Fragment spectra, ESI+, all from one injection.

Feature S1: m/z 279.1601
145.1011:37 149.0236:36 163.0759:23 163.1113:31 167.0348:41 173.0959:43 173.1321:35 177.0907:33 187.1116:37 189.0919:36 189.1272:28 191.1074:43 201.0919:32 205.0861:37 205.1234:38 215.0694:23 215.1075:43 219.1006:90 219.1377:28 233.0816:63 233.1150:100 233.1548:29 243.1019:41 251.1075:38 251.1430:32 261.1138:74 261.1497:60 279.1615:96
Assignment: Ion formula probably C16H23O4+. Retention time: 15.5 min.

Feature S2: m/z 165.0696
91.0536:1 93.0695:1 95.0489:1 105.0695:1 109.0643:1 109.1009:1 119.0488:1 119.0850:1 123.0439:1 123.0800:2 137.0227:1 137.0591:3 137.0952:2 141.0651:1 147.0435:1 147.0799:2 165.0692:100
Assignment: No annotation. Retention time: 15.6 min.

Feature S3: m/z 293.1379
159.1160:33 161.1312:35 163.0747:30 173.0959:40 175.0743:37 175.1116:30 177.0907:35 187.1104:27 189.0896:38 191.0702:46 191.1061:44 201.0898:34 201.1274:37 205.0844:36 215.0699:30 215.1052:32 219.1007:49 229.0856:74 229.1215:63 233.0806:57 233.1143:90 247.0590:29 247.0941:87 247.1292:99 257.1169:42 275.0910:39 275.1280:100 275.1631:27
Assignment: Mass differences fit 2 H2O to 257.1169, CH2O2 + H2O to 229.1215. Fragments with one fitting formula: 161.1312 C12H17+, 159.1160 C12H15+. Retention time: 15.6 min.

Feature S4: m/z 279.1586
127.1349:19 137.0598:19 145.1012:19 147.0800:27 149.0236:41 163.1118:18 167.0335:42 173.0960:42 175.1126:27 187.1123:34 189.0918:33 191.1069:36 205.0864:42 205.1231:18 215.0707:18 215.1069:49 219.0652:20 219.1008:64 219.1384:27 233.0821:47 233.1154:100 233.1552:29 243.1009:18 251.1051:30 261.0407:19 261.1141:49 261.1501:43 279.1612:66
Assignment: Ion formula probably C16H23O4+. Retention time: 15.8 min.

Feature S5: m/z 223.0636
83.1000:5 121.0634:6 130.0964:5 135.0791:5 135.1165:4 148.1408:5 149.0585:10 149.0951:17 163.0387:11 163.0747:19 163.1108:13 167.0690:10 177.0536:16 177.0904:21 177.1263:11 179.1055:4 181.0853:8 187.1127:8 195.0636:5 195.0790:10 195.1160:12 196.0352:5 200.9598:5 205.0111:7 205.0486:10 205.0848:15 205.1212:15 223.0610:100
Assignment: Reads as calcium adduct ion (CaC10H15O3+). Confidence 0.66. Retention time: 15.8 min.

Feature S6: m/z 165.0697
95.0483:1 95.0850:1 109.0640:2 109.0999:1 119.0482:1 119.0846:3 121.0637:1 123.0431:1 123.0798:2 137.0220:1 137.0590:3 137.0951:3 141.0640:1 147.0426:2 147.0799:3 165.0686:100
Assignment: Unknown. Retention time: 15.9 min.

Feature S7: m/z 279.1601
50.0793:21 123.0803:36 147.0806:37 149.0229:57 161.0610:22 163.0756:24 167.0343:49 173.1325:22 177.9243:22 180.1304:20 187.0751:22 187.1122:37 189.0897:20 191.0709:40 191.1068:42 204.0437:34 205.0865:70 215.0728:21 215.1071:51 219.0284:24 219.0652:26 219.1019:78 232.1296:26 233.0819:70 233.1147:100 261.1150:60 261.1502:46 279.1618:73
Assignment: Ion formula C16H23O4+; adduct and structure open. A better scan would help confirm this. Retention time: 15.9 min.

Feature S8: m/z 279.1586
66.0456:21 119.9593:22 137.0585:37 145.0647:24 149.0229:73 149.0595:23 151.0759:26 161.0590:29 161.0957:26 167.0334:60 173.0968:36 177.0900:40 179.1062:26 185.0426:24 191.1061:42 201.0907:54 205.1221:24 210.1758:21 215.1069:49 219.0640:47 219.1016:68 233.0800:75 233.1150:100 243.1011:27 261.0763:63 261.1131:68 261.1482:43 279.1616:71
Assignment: Ion formula C16H23O4+; adduct and structure open. Retention time: 16.0 min.

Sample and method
Source given for the study: environmental samples
Mass spectrometer: LTQ Orbitrap Elite
Study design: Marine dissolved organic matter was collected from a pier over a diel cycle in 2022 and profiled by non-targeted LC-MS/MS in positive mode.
Extract: PPL solid-phase extraction
Method: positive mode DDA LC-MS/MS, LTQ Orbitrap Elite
Material: seawater dissolved organic matter
Setting: coastal pier, diel sampling
Dataset: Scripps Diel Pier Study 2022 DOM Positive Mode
